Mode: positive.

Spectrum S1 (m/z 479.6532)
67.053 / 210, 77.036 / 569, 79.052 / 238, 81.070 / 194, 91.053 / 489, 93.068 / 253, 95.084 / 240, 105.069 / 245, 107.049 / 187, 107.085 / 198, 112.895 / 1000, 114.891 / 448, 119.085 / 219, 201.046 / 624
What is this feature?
Fragments with one fitting formula: 107.049 C7H7O+, 81.070 C6H9+. It comes off at 9.5 min.

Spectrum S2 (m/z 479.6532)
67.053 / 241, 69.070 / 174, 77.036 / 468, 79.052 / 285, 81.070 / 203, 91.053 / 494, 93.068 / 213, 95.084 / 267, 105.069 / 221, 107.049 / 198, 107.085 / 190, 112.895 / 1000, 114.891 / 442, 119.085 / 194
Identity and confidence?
Fragments with one fitting formula: 107.049 C7H7O+, 81.070 C6H9+, 69.070 C5H9+. It comes off at 9.6 min.

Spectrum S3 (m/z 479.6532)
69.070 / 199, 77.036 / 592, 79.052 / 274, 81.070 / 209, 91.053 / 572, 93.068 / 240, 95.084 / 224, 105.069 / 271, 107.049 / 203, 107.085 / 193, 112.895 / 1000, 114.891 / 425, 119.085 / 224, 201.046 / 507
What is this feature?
Fragments with one fitting formula: 107.049 C7H7O+, 81.070 C6H9+, 69.070 C5H9+. It comes off at 9.5 min.

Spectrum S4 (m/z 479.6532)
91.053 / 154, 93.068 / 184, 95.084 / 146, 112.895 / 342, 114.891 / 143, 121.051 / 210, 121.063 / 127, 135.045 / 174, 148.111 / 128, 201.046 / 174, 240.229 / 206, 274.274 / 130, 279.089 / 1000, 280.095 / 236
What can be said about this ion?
Fragments with one fitting formula: 121.051 C5H5N4+. It comes off at 9.5 min.

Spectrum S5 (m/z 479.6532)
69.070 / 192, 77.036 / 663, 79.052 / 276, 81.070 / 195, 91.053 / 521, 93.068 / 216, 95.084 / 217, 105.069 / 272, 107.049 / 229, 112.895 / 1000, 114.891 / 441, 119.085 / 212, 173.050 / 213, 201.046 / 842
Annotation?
Fragments with one fitting formula: 107.049 C7H7O+, 81.070 C6H9+, 69.070 C5H9+. It comes off at 9.5 min.

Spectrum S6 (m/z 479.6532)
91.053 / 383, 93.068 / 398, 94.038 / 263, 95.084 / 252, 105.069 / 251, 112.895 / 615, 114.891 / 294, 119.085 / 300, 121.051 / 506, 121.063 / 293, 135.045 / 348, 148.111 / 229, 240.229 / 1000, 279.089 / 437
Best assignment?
Fragments with one fitting formula: 121.051 C5H5N4+. It comes off at 9.5 min.

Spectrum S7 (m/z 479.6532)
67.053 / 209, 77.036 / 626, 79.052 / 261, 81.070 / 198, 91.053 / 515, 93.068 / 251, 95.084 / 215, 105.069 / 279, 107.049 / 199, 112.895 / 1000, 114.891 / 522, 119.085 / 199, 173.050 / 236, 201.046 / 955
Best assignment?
Fragments with one fitting formula: 107.049 C7H7O+, 81.070 C6H9+. It comes off at 9.6 min.

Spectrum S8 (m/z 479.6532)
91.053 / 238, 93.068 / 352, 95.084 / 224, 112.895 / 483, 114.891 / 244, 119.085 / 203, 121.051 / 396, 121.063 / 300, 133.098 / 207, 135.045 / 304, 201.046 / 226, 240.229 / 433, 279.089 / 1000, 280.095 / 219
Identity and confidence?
Fragments with one fitting formula: 121.051 C5H5N4+. It comes off at 9.5 min.

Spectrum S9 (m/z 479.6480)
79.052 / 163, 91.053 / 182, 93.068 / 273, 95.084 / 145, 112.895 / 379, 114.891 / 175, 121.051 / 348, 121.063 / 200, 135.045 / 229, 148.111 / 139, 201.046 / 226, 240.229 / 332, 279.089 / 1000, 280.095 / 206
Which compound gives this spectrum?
Fragments with one fitting formula: 121.051 C5H5N4+. It comes off at 9.5 min.

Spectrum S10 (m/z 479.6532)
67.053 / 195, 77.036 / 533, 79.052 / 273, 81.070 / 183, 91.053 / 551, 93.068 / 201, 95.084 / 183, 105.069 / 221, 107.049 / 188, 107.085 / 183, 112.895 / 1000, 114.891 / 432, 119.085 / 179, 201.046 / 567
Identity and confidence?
Fragments with one fitting formula: 107.049 C7H7O+, 81.070 C6H9+. It comes off at 9.6 min.

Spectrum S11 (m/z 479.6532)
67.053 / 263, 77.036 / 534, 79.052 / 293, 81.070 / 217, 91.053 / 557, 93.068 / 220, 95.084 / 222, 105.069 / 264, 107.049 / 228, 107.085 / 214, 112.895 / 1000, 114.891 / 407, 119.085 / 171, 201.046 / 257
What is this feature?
Fragments with one fitting formula: 107.049 C7H7O+, 81.070 C6H9+. It comes off at 9.6 min.

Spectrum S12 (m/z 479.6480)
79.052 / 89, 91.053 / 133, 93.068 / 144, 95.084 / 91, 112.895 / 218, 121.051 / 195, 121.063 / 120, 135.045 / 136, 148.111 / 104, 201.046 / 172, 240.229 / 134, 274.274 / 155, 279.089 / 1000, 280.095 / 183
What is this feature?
Fragments with one fitting formula: 121.051 C5H5N4+. It comes off at 9.5 min.

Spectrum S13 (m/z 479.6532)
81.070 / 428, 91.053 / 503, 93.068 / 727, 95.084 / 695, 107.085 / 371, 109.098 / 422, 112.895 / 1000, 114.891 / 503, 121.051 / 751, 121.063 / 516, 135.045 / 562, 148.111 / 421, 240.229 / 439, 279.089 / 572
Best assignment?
Fragments with one fitting formula: 121.051 C5H5N4+, 81.070 C6H9+. It comes off at 9.6 min.

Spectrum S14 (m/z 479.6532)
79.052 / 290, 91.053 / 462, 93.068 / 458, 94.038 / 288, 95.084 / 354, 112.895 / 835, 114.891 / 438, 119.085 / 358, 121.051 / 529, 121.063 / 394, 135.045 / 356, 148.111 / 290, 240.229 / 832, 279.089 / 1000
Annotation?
Fragments with one fitting formula: 121.051 C5H5N4+. It comes off at 9.5 min.

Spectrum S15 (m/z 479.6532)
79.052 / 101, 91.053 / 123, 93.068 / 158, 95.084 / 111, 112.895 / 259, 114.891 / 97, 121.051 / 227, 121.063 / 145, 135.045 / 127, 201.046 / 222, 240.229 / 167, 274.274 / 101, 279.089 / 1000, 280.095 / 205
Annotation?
Fragments with one fitting formula: 121.051 C5H5N4+. It comes off at 9.5 min.

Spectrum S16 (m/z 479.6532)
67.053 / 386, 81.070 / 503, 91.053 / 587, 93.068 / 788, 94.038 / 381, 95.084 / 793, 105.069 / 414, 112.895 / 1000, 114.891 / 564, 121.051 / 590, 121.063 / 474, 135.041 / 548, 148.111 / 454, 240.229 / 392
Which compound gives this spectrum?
Fragments with one fitting formula: 121.051 C5H5N4+, 81.070 C6H9+. It comes off at 9.6 min.

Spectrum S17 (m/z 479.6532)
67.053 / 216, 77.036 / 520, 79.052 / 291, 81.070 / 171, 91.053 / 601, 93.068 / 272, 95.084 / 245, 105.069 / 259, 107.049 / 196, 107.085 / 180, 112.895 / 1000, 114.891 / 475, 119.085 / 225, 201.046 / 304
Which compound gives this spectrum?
Fragments with one fitting formula: 107.049 C7H7O+, 81.070 C6H9+. It comes off at 9.5 min.

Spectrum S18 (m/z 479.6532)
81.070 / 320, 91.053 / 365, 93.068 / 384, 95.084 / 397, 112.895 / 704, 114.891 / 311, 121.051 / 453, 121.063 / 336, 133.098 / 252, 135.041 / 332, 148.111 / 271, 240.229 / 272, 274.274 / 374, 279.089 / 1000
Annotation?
Fragments with one fitting formula: 121.051 C5H5N4+, 81.070 C6H9+. It comes off at 9.6 min.

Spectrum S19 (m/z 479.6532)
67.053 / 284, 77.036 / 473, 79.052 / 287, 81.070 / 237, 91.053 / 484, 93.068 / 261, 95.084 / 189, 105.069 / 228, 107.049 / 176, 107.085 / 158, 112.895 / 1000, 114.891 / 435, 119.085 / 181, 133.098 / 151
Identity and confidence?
Fragments with one fitting formula: 107.049 C7H7O+, 81.070 C6H9+. It comes off at 9.6 min.

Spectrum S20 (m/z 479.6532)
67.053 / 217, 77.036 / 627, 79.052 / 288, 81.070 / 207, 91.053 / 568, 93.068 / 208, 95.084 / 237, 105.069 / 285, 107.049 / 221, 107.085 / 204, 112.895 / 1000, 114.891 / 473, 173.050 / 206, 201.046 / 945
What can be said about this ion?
Fragments with one fitting formula: 107.049 C7H7O+, 81.070 C6H9+. It comes off at 9.5 min.

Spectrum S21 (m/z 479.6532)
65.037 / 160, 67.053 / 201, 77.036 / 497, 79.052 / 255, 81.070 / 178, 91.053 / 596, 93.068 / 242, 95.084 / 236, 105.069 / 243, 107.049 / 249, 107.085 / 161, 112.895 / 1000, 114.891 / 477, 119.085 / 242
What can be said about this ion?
Fragments with one fitting formula: 107.049 C7H7O+, 81.070 C6H9+. It comes off at 9.5 min.

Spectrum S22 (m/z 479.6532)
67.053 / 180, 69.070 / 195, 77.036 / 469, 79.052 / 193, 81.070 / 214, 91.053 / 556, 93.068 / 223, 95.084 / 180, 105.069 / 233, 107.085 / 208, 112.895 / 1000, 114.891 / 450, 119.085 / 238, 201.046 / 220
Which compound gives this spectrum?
Fragments with one fitting formula: 81.070 C6H9+, 69.070 C5H9+. It comes off at 9.5 min.

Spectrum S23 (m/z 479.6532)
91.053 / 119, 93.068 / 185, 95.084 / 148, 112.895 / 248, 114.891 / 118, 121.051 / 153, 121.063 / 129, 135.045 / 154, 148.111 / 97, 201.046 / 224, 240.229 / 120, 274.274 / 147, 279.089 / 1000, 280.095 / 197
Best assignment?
Fragments with one fitting formula: 121.051 C5H5N4+. It comes off at 9.6 min.

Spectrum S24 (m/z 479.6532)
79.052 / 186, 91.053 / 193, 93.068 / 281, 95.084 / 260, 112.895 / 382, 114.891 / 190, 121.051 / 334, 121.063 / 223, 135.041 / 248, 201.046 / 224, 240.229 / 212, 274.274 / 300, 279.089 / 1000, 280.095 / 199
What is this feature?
Fragments with one fitting formula: 121.051 C5H5N4+. It comes off at 9.6 min.

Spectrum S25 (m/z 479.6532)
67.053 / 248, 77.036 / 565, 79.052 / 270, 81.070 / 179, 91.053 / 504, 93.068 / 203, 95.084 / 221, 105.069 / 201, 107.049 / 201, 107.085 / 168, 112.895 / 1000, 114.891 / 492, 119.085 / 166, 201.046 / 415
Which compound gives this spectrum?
Fragments with one fitting formula: 107.049 C7H7O+, 81.070 C6H9+. It comes off at 9.6 min.

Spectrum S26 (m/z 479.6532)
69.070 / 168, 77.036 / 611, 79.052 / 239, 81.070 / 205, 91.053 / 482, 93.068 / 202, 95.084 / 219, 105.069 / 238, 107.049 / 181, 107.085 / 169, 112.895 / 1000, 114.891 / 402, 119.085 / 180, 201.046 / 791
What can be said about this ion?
Fragments with one fitting formula: 107.049 C7H7O+, 81.070 C6H9+, 69.070 C5H9+. It comes off at 9.6 min.

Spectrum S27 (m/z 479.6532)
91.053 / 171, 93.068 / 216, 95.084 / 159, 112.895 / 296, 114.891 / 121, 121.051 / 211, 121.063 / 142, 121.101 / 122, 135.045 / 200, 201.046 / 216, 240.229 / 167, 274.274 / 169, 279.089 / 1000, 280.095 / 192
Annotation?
Fragments with one fitting formula: 121.101 C9H13+, 121.051 C5H5N4+. It comes off at 9.6 min.

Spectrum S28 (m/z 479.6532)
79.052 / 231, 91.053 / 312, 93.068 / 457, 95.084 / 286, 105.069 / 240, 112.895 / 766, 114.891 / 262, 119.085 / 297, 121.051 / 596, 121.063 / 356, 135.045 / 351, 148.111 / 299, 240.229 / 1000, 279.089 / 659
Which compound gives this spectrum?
Fragments with one fitting formula: 121.051 C5H5N4+. It comes off at 9.5 min.

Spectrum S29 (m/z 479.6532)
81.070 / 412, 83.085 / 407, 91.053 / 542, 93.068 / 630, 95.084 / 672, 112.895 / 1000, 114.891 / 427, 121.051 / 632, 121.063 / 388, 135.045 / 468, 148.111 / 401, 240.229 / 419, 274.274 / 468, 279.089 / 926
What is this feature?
Fragments with one fitting formula: 121.051 C5H5N4+, 81.070 C6H9+. It comes off at 9.6 min.

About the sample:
Organism listed for the study: Water
Material: drinking water passive sampler extract
Method: in-house method, reversed-phase LC-HRMS
